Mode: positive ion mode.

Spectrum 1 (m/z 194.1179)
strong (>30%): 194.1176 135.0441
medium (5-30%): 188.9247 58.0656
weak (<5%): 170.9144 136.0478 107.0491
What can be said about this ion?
Tentatively (4-carboxyphenyl)methyl-trimethylazanium, C[N+](C)(C)Cc1ccc(C(=O)O)cc1 or a related isomer (C11H16NO2, [M]+). Likely class: Benzene and substituted derivatives. tR 0.0 min.
Fragment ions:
- 194.1176 C11H16NO2+ precursor
- 135.0441 C8H7O2+
- 107.0491 C7H7O+
- 58.0656 C3H8N+
Chance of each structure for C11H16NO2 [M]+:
- (4-carboxyphenyl)methyl-trimethylazanium, C[N+](C)(C)Cc1ccc(C(=O)O)cc1 0.39
- (3-carboxyphenyl)methyl-trimethylazanium, C[N+](C)(C)Cc1cccc(C(=O)O)c1 0.03
- other 0.58

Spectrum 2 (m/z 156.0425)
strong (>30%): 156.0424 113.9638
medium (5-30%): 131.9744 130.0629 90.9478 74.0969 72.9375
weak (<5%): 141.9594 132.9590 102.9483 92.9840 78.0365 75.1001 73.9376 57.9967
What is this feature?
Likely inorganic or metal-containing ion. A better scan would help confirm this. tR 0.1 min.

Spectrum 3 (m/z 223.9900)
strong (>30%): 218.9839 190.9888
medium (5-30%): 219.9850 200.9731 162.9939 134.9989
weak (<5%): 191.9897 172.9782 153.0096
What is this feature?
Likely metal adduct ion. tR 0.2 min.

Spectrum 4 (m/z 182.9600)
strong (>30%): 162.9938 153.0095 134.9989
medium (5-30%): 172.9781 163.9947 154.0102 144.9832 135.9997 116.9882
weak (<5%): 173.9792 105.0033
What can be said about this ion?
Reads as calcium adduct ion (CaC6H2NO2Na+). tR 0.2 min.

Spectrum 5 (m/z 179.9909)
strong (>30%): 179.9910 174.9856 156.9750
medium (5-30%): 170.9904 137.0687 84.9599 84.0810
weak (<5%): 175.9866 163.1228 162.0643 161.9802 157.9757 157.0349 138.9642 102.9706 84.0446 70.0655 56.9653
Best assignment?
Ion formula probably C5H3NNaO5+. Another ion of the same compound would help confirm this. tR 0.2 min.

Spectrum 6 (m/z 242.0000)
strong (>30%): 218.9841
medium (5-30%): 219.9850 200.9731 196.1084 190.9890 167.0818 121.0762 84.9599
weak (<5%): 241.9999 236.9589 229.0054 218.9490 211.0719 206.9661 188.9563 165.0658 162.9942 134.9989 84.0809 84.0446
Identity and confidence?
Likely inorganic or metal-containing ion. A better scan would help confirm this. tR 0.2 min.

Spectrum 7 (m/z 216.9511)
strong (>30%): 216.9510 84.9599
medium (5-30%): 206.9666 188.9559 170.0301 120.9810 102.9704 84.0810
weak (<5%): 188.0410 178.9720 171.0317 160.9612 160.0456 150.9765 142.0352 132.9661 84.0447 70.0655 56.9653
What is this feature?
Likely inorganic or metal-containing ion. tR 0.2 min.

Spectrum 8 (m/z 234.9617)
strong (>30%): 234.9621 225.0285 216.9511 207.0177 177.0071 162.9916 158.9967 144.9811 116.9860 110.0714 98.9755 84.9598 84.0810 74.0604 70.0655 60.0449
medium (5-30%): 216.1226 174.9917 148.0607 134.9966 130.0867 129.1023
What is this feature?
Likely inorganic or metal-containing ion. A better scan would help confirm this. tR 0.2 min.

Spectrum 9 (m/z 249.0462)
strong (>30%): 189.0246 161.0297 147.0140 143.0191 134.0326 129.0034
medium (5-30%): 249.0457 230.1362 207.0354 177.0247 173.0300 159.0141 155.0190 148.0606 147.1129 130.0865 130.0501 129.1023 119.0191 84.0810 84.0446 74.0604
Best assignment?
Losses from the precursor: C2H4O2 to 189.0246. tR 0.3 min.

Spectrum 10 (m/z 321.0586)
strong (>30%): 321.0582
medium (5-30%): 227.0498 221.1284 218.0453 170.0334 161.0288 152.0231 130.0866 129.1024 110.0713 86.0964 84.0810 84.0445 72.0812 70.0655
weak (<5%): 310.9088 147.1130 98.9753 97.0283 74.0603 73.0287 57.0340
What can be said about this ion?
Likely inorganic or metal-containing ion. A better scan would help confirm this. tR 0.3 min.

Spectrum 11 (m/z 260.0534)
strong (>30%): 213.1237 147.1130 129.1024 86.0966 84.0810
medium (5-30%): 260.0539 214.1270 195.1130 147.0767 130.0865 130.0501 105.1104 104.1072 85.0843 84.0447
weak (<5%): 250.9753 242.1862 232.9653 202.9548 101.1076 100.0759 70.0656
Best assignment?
Ion formula probably C6H15NO8P+. This spectrum alone may not be enough to confirm it. tR 0.3 min.
Fragment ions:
- 260.0539 C6H15NO8P+ precursor
- 130.0865 C6H12NO2+
- 130.0501 C5H8NO3+
- 104.1072 C5H14NO+
- 86.0966 C5H12N+
- 84.0810 C5H10N+
- 84.0447 C4H6NO+
- 70.0656 C4H8N+
Chance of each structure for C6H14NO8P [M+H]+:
- glycero-3-phosphoserine, NC(COP(=O)(O)OCC(O)CO)C(=O)O 0.39
- other 0.61

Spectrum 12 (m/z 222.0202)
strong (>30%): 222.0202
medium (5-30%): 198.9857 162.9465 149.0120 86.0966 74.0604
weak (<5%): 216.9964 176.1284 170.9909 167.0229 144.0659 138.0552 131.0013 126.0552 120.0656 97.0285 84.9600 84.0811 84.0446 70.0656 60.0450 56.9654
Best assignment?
Tentatively choline sulfate, C[N+](C)(C)CCOS(=O)(=O)[O-] (C5H13NO4S, [M+K]+). A better scan would help confirm this. tR 0.3 min.
Fragment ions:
- 222.0202 C5H13KNO4S+ precursor
- 162.9465 C2H4KO4S+
- 120.0656 C4H10NO3+
- 97.0285 C5H5O2+
- 86.0966 C5H12N+
- 84.0811 C5H10N+
- 84.0446 C4H6NO+
- 74.0604 C3H8NO+
- 70.0656 C4H8N+
- 60.0450 C2H6NO+
Chance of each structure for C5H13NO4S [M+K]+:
- choline sulfate, C[N+](C)(C)CCOS(=O)(=O)[O-] 0.70
- other 0.30

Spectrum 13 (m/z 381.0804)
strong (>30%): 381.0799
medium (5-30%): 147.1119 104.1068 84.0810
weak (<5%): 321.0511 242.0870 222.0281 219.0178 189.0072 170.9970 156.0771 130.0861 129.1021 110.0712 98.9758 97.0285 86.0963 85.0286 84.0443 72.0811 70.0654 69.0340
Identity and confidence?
By mass alone: 110.0712 C5H8N3+, 104.1068 C5H14NO+, 97.0285 C5H5O2+, 86.0963 C5H12N+, 85.0286 C4H5O2+, 84.0810 C5H10N+, 84.0443 C4H6NO+, 72.0811 C4H10N+, 70.0654 C4H8N+, 69.0340 C4H5O+. Possible markers: 110.0712 (histidine immonium), 104.1068 (choline), 84.0810 (lysine or pipecolate immonium). tR 0.3 min.

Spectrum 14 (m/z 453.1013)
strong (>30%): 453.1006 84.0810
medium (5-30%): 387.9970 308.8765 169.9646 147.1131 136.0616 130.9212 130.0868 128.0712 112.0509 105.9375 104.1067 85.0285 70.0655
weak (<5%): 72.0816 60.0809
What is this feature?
[2M+Na]+ of C5H14NO6P, probably glycerol-3-phosphoethanolamine, NCCOP(=O)(O)OCC(O)CO. Another ion of the same compound would help confirm this. tR 0.3 min.
Fragment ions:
- 453.1006 C10H28N2NaO12P2+ precursor
- 147.1131 C6H15N2O2+
- 136.0616 C4H10NO4+
- 130.0868 C6H12NO2+
- 128.0712 C6H10NO2+
- 104.1067 C5H14NO+
- 85.0285 C4H5O2+
- 84.0810 C5H10N+
- 72.0816 C4H10N+
- 70.0655 C4H8N+
- 60.0809 C3H10N+

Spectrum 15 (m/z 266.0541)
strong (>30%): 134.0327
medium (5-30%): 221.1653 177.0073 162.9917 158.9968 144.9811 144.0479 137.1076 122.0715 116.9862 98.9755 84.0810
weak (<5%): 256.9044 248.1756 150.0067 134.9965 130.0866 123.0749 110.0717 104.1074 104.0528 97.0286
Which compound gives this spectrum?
Ion C9H13KN3O4+, likely [M+K]+ of C9H13N3O4; structure open. A better scan would help confirm this. tR 0.3 min.
Fragment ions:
- 137.1076 C8H13N2+
- 122.0715 C6H8N3+
- 110.0717 C5H8N3+
- 84.0810 C5H10N+
Chance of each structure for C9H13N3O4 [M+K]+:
- Deoxycytidine, N=c1ccn(C2CC(O)C(CO)O2)c(O)n1 0.23
- other 0.77

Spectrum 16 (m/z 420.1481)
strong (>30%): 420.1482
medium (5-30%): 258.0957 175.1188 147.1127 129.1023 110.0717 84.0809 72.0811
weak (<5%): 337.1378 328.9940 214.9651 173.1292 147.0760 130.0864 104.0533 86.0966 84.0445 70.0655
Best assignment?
Tentative formulas, best first: C22H22N5O2S+ 0.23. Losses from the precursor: C6H10O5 to 258.0957. By mass alone: 147.1127 C6H15N2O2+, 147.0760 C5H11N2O3+, 130.0864 C6H12NO2+, 129.1023 C6H13N2O+, 86.0966 C5H12N+, 84.0809 C5H10N+, 84.0445 C4H6NO+, 72.0811 C4H10N+, 70.0655 C4H8N+. Possible markers: 84.0809 (lysine or pipecolate immonium). tR 0.3 min.

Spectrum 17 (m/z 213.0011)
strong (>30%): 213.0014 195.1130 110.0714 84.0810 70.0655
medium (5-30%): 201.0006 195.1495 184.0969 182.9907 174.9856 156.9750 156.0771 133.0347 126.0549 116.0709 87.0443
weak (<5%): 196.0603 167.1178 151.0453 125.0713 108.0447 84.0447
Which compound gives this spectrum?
Losses from the precursor: CH2O to 182.9907, HPO3 to 133.0347. tR 0.3 min.

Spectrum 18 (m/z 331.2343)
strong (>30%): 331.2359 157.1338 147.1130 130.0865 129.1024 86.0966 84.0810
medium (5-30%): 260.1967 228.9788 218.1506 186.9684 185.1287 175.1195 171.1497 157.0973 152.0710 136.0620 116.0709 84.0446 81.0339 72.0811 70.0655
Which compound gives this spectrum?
Tentatively alanylisoleucyllysine, CCC(C)C(NC(=O)C(C)N)C(=O)NC(CCCCN)C(=O)O or a related isomer (C15H30N4O4, [M+H]+). Likely class: Polypeptides. tR 0.3 min.
Fragment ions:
- 331.2359 C15H31N4O4+ precursor
- 260.1967 C12H26N3O3+
- 218.1506 C9H20N3O3+
- 185.1287 C9H17N2O2+
- 175.1195 C6H15N4O2+
- 171.1497 C9H19N2O+
- 157.1338 C8H17N2O+
- 157.0973 C7H13N2O2+
- 152.0710 C8H10NO2+
- 147.1130 C6H15N2O2+
- 130.0865 C6H12NO2+
- 129.1024 C6H13N2O+
- 116.0709 C5H10NO2+
- 86.0966 C5H12N+
- 84.0810 C5H10N+
- 84.0446 C4H6NO+
- 81.0339 C5H5O+
- 72.0811 C4H10N+
- 70.0655 C4H8N+
Chance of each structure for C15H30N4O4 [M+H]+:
- alanylisoleucyllysine, CCC(C)C(NC(=O)C(C)N)C(=O)NC(CCCCN)C(=O)O 0.08
- alanylleucyllysine, CC(C)CC(NC(=O)C(C)N)C(=O)NC(CCCCN)C(=O)O 0.06
- other 0.86

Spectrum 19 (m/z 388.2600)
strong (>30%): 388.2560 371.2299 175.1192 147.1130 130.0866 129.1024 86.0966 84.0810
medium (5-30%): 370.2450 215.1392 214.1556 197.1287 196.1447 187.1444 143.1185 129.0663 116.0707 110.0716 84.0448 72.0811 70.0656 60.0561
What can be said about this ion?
Tentative formulas, best first: C22H34N3O3+ 0.90. The first would be C22H33N3O3 as [M+H]+. Under C22H34N3O3+: main product ions: 215.1392 C10H19N2O3+, 214.1556 C10H20N3O2+, 197.1287 C10H17N2O2+, 196.1447 C10H18N3O+, 187.1444 C9H19N2O2+, 147.1130 C6H15N2O2+, 143.1185 C7H15N2O+, 130.0866 C6H12NO2+, 129.1024 C6H13N2O+, 129.0663 C5H9N2O2+, 116.0707 C5H10NO2+, 110.0716 C5H8N3+, 86.0966 C5H12N+, 84.0810 C5H10N+, 84.0448 C4H6NO+, 72.0811 C4H10N+, 70.0656 C4H8N+. tR 0.3 min.

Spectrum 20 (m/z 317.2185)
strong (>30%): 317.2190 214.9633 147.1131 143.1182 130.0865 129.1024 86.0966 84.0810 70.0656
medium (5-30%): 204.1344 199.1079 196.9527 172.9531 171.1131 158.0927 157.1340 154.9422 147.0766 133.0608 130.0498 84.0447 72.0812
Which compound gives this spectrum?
Tentatively isoleucylglycyllysine, CCC(C)C(N)C(=O)NCC(=O)NC(CCCCN)C(=O)O or a related isomer (C14H28N4O4, [M+H]+). Likely class: Polypeptides. tR 0.3 min.
Fragment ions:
- 317.2190 C14H29N4O4+ precursor
- 204.1344 C8H18N3O3+
- 199.1079 C9H15N2O3+
- 171.1131 C8H15N2O2+
- 158.0927 C6H12N3O2+
- 157.1340 C8H17N2O+
- 147.1131 C6H15N2O2+
- 147.0766 C5H11N2O3+
- 143.1182 C7H15N2O+
- 133.0608 C4H9N2O3+
- 130.0865 C6H12NO2+
- 130.0498 C5H8NO3+
- 129.1024 C6H13N2O+
- 86.0966 C5H12N+
- 84.0810 C5H10N+
- 84.0447 C4H6NO+
- 72.0812 C4H10N+
- 70.0656 C4H8N+
Chance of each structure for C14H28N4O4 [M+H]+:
- leucylglycyllysine, CC(C)CC(N)C(=O)NCC(=O)NC(CCCCN)C(=O)O 0.09
- isoleucylglycyllysine, CCC(C)C(N)C(=O)NCC(=O)NC(CCCCN)C(=O)O 0.07
- glycylisoleucyllysine, CCC(C)C(NC(=O)CN)C(=O)NC(CCCCN)C(=O)O 0.04
- other 0.80

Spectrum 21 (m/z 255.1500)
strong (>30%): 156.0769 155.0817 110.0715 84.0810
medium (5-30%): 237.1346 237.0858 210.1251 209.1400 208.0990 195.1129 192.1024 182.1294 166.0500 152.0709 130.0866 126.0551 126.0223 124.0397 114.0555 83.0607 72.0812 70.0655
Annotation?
By mass alone: 84.0810 C5H10N+, 83.0607 C4H7N2+, 72.0812 C4H10N+, 70.0655 C4H8N+. Possible markers: 84.0810 (lysine or pipecolate immonium), 70.0655 (proline immonium). tR 0.3 min.

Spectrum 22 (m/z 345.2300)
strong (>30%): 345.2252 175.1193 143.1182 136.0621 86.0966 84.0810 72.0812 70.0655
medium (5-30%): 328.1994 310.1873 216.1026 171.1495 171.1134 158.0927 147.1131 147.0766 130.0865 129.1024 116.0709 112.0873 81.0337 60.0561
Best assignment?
By mass alone: 171.1495 C9H19N2O+, 147.1131 C6H15N2O2+, 143.1182 C7H15N2O+, 130.0865 C6H12NO2+, 129.1024 C6H13N2O+, 116.0709 C5H10NO2+, 86.0966 C5H12N+, 84.0810 C5H10N+, 81.0337 C5H5O+, 72.0812 C4H10N+, 70.0655 C4H8N+. Possible markers: 86.0966 (leucine or isoleucine immonium), 84.0810 (lysine or pipecolate immonium), 70.0655 (proline immonium). tR 0.3 min.

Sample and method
Species: Mus musculus
MS platform: Q Exactive
Study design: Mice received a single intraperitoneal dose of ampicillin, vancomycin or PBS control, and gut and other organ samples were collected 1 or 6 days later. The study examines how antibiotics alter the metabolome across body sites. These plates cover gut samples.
Extract: methanol-water (1:1)
Method: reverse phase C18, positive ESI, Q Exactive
Study: ABX 3D Mouse Plates 1-16
